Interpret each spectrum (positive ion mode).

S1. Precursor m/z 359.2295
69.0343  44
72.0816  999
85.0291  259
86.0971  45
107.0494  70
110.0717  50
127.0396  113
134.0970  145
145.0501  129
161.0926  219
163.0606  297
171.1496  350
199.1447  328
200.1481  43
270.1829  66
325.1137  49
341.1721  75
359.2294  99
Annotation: Tentatively CC(NC(=O)C(C)NC(=O)C(NC(=O)C(N)C(C)C)C(C)C)C(=O)O or a related isomer (C16H30N4O5, [M+H]+). Class: Polypeptides. tR 3.0 min.
Peak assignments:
  69.0343 C4H5O+
  72.0816 C4H10N+
  85.0291 C4H5O2+
  86.0971 C5H12N+
  107.0494 C7H7O+
  110.0717 C5H8N3+
  127.0396 C6H7O3+
  134.0970 C9H12N+
  145.0501 C6H9O4+
  161.0926 C6H13N2O3+
  163.0606 C6H11O5+
  171.1496 C9H19N2O+
  199.1447 C10H19N2O2+
  270.1829 C13H24N3O3+ (loss of C3H7NO2)
  359.2294 C16H31N4O5+ precursor
Ranked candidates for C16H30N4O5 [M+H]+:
  CC(NC(=O)C(C)NC(=O)C(NC(=O)C(N)C(C)C)C(C)C)C(=O)O, p=62%
  something else, p=38%

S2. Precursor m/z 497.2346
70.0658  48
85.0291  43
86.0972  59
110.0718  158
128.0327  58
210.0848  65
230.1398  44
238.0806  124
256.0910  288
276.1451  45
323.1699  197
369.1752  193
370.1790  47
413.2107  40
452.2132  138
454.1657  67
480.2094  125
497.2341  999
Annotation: Likely formula C19H34N6O8 ([M+Na]+, ion C19H34N6NaO8+). Another ion of the same compound would help confirm this. tR 3.0 min.
Peak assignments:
  70.0658 C4H8N+
  85.0291 C4H5O2+
  86.0972 C5H12N+
  110.0718 C5H8N3+
  128.0327 C3H7NNaO3+
  238.0806 C8H13N3NaO4+
  369.1752 C11H25N6O8+
  452.2132 C18H31N5NaO7+ (loss of CH3NO)
  480.2094 C19H31N5NaO8+ (loss of NH3)
  497.2341 C19H34N6NaO8+ precursor

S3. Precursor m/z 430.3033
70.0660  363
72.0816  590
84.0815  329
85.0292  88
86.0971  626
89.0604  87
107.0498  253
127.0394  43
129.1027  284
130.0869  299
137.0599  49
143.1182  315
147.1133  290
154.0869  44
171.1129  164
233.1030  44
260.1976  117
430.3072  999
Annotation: By mass alone: 154.0869 C8H12NO2+, 147.1133 C6H15N2O2+, 143.1182 C7H15N2O+, 130.0869 C6H12NO2+, 129.1027 C6H13N2O+, 127.0394 C6H7O3+, 107.0498 C7H7O+, 89.0604 C4H9O2+, 86.0971 C5H12N+, 85.0292 C4H5O2+, 84.0815 C5H10N+, 72.0816 C4H10N+. tR 3.0 min.

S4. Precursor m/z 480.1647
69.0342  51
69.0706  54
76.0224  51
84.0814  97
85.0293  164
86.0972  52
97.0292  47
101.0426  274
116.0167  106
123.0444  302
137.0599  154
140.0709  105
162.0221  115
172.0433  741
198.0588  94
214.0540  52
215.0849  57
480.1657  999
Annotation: By mass alone: 140.0709 C7H10NO2+, 123.0444 C7H7O2+, 97.0292 C5H5O2+, 86.0972 C5H12N+, 85.0293 C4H5O2+, 84.0814 C5H10N+, 69.0706 C5H9+, 69.0342 C4H5O+. tR 3.0 min.

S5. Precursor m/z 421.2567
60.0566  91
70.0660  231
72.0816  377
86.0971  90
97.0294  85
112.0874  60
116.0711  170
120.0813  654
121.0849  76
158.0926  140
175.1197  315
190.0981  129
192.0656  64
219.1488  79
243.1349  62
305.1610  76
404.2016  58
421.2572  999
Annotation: Tentatively Val-Phe-Arg, CC(C)C(N)C(=O)NC(Cc1ccccc1)C(=O)NC(CCCN=C(N)N)C(=O)O or a related isomer (C20H32N6O4, [M+H]+). Class: Polypeptides. tR 3.1 min.
Peak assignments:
  70.0660 C4H8N+
  72.0816 C4H10N+
  86.0971 C5H12N+
  97.0294 C5H5O2+
  112.0874 C5H10N3+
  116.0711 C5H10NO2+
  120.0813 C8H10N+
  158.0926 C6H12N3O2+
  175.1197 C6H15N4O2+
  190.0981 C10H12N3O+
  192.0656 C10H10NO3+
  219.1488 C11H17N5+•
  243.1349 C11H19N2O4+
  421.2572 C20H33N6O4+ precursor
Ranked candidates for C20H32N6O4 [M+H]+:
  Val-Phe-Arg, CC(C)C(N)C(=O)NC(Cc1ccccc1)C(=O)NC(CCCN=C(N)N)C(=O)O, p=67%
  something else, p=33%

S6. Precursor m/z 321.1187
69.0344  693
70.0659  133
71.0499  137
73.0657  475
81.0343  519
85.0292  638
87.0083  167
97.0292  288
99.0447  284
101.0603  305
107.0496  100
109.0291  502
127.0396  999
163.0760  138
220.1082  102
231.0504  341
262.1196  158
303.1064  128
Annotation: By mass alone: 127.0396 C6H7O3+, 109.0291 C6H5O2+, 107.0496 C7H7O+, 101.0603 C5H9O2+, 99.0447 C5H7O2+, 97.0292 C5H5O2+, 87.0083 C3H3O3+, 85.0292 C4H5O2+, 81.0343 C5H5O+, 71.0499 C4H7O+, 70.0659 C4H8N+. tR 3.1 min.

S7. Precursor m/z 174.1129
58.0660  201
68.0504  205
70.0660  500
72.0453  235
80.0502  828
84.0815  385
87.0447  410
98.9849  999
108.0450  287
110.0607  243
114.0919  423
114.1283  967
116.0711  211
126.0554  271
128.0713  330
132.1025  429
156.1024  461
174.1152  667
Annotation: Mass differences fit H2O to 156.1024, C2H2O to 132.1025, C2H6O to 128.0713, C2H4O2 to 114.0919. By mass alone: 156.1024 C8H14NO2+, 132.1025 C6H14NO2+, 128.0713 C6H10NO2+, 116.0711 C5H10NO2+, 114.1283 C7H16N+, 114.0919 C6H12NO+, 87.0447 C4H7O2+, 84.0815 C5H10N+. tR 3.1 min.

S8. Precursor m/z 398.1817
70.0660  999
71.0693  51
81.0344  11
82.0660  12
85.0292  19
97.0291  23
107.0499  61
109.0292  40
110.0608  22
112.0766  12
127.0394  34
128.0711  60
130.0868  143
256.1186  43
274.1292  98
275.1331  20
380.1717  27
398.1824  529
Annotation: By mass alone: 130.0868 C6H12NO2+, 128.0711 C6H10NO2+, 107.0499 C7H7O+. tR 3.1 min.

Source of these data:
Source: Cyrtopodium glutiniferum
MS platform: Q Exactive Plus
Preparation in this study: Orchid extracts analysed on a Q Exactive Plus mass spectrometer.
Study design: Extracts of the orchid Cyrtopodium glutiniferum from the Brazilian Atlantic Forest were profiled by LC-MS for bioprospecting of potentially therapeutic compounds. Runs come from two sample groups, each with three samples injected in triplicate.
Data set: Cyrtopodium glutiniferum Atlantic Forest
